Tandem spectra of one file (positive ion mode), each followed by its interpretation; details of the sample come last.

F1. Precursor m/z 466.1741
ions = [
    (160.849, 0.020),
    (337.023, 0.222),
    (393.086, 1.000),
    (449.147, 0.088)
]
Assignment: Best ion formula, uncertain: C19H34NO8P2+. This ion alone may not settle the call. Elutes at 386 s.
Fragment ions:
m/z 449.147 C19H31O8P2+ loss of NH3
m/z 393.086 C15H23O8P2+ loss of C4H11N
m/z 337.023 C11H15O8P2+

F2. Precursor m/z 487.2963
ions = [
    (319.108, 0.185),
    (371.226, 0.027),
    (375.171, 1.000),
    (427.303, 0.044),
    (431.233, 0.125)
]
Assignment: [M+H]+ of C29H43O4P; best candidate, uncertain: CC(C)(C)c1cc2c(c(C(C)(C)C)c1)OP(=O)(O)Oc1c(cc(C(C)(C)C)cc1C(C)(C)C)C2. Class: Organic phosphoric acids and derivatives. Elutes at 420 s.
Fragment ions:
m/z 431.233 C25H36O4P+ loss of C4H8
m/z 375.171 C21H28O4P+
m/z 319.108 C17H20O4P+
Structure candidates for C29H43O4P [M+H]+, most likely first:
CC(C)(C)c1cc2c(c(C(C)(C)C)c1)OP(=O)(O)Oc1c(cc(C(C)(C)C)cc1C(C)(C)C)C2, p=52%
CC(C)(C)c1ccc2c(C(C)(C)C)c1Cc1c(C(C)(C)C)ccc(c1C(C)(C)C)OP(=O)(O)O2, p=4%
COP1(=O)Oc2c(cc(C(C)(C)C)cc2C(C)(C)C)-c2cc(C(C)(C)C)cc(C(C)(C)C)c2O1, p=4%
CC(C)(C)c1cc2c(c(C(C)(C)C)c1)Cc1c(cc(C(C)(C)C)cc1C(C)(C)C)OP(=O)(O)O2, p=4%
not listed, p=36%

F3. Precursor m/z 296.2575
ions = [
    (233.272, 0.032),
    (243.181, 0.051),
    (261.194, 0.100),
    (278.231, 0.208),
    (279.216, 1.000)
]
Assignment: Best ion formula, uncertain: C18H34NO2+. Much of the strong signal is not assigned to this ion. Elutes at 380 s.

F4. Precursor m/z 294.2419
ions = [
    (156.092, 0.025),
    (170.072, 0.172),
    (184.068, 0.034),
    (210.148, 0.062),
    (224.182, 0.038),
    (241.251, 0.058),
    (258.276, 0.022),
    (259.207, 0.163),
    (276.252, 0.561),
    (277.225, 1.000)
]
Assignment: Best ion formula, uncertain: C18H32NO2+. Much of the strong signal is not assigned to this ion. Elutes at 371 s.

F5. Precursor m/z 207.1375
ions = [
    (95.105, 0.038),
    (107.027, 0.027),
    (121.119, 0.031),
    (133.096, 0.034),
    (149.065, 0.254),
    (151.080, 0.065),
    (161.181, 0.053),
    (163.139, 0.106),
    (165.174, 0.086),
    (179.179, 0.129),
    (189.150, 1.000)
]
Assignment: Composition C13H19O2+; not identified further. This scan alone may not settle the call. Much of the strong signal is not assigned to this ion. Elutes at 360 s.

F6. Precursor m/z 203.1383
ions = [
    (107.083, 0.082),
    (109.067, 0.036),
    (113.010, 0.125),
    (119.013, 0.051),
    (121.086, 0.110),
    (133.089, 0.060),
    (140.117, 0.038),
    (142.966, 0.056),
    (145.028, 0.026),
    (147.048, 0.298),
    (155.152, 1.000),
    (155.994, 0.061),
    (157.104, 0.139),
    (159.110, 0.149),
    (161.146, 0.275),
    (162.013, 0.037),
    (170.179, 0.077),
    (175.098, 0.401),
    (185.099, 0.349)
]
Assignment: Best ion formula, uncertain: C9H19N2O3+. This scan alone may not settle the call. Much of the strong signal is not assigned to this ion. Elutes at 366 s.

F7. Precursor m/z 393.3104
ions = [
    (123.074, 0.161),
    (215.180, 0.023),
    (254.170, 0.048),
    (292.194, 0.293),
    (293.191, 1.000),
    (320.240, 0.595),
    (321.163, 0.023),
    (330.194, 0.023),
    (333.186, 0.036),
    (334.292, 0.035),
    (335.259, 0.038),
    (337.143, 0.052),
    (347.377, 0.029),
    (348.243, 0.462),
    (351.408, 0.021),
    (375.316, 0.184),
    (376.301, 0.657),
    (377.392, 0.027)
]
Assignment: Best ion formula, uncertain: C23H41N2O3+. This scan alone may not settle the call. Much of the strong signal is not assigned to this ion. Elutes at 363 s.

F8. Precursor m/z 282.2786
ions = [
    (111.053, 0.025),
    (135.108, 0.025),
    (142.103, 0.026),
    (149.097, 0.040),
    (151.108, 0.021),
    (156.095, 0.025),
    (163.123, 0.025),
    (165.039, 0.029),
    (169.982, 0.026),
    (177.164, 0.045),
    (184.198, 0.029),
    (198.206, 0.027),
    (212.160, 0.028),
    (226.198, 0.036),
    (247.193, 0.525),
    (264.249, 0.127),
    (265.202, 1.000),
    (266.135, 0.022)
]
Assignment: Best ion formula, uncertain: C18H36NO+. Much of the strong signal is not assigned to this ion. Elutes at 406 s.

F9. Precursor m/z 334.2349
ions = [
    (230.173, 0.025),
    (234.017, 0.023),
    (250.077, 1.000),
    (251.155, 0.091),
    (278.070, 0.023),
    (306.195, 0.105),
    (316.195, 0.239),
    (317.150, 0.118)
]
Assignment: Composition C18H33NNaO3+; not identified further. This ion alone may not settle the call. Much of the strong signal is not assigned to this ion. Elutes at 415 s.

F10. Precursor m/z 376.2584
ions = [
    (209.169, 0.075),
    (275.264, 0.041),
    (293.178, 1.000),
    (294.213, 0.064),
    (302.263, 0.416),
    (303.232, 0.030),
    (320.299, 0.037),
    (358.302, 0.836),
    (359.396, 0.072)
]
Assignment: Composition C21H34N3O3+; not identified further. This scan alone may not settle the call. Elutes at 411 s.

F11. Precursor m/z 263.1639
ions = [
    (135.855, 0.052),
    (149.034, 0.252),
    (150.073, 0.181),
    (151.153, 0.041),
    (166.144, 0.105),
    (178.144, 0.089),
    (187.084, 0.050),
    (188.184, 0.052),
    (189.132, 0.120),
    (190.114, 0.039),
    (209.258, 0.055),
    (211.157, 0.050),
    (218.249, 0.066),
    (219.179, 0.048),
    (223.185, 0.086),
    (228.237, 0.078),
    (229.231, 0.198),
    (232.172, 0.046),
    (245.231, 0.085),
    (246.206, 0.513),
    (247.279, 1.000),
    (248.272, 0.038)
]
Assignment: Best ion formula, uncertain: C16H23O3+. This scan alone may not settle the call. Much of the strong signal is not assigned to this ion. Elutes at 417 s.

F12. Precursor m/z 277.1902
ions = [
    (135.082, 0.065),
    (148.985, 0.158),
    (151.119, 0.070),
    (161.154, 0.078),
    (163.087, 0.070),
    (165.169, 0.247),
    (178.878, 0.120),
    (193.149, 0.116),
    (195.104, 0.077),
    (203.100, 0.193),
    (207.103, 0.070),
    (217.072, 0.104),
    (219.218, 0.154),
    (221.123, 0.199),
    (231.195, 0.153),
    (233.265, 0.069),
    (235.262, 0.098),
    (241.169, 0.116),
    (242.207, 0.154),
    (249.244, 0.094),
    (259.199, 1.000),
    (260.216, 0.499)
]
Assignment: Best ion formula, uncertain: C16H25N2O2+. This scan alone may not settle the call. Much of the strong signal is not assigned to this ion. Elutes at 375 s.

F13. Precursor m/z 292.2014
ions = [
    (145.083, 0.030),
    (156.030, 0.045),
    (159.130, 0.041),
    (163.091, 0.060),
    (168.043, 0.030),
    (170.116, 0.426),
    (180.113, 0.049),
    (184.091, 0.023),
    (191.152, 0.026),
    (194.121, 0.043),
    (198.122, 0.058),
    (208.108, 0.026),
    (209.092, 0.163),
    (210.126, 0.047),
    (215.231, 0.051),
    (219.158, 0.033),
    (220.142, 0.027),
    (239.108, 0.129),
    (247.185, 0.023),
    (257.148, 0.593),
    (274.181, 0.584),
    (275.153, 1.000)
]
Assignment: Best ion formula, uncertain: C16H26N3O2+. This scan alone may not settle the call. Much of the strong signal is not assigned to this ion. Elutes at 394 s.

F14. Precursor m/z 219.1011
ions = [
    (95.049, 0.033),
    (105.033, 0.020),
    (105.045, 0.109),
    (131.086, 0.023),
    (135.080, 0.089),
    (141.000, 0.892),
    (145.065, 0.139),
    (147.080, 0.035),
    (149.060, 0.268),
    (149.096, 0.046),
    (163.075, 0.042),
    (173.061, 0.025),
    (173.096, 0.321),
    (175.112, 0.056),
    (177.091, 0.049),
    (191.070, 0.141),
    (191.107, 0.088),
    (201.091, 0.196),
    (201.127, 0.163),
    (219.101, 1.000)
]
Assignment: Composition C13H15O3+; not identified further. Elutes at 383 s.

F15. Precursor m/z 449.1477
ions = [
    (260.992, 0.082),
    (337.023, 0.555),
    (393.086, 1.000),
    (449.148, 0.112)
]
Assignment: Best ion formula, uncertain: C19H31O8P2+. This scan alone may not settle the call. Elutes at 385 s.
Fragment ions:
m/z 449.148 C19H31O8P2+ (precursor)
m/z 393.086 C15H23O8P2+ loss of C4H8
m/z 337.023 C11H15O8P2+
m/z 260.992 C5H11O8P2+
Structure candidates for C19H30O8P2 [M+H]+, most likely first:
CC(C)(C)c1ccc(OP2(=O)OCC3(COP(=O)(O)OC3)CO2)c(C(C)(C)C)c1, p=32%
not listed, p=68%

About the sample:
Source: Homo sapiens
Acquired on: LTQ Orbitrap Velos
Sample metadata: material: Calu-3 2B4 cells; method: lipidomics, positive mode; treatment: MERS-CoV delta4b mutant infection; time: 12 hours
Dataset: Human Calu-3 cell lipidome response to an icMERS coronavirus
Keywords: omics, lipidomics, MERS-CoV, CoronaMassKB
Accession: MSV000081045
